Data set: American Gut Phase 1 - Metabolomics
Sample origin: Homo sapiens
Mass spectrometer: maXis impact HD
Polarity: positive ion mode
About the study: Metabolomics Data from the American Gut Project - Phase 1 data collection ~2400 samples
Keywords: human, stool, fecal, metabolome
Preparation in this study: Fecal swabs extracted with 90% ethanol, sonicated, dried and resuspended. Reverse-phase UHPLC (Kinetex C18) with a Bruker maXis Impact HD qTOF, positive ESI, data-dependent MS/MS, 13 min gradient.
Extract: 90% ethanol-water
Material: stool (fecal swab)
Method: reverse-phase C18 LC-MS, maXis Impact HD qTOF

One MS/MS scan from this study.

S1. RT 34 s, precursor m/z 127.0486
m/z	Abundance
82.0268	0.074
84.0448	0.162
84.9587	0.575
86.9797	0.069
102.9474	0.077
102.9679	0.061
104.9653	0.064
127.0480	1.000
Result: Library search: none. No formula scored well. Mass differences fit CH3NO to 82.0268. Low-mass fragments fit 84.0448 C4H6NO+. Commonly read as 84.0448 (glutamate or glutamine fragment), though other structures fit.
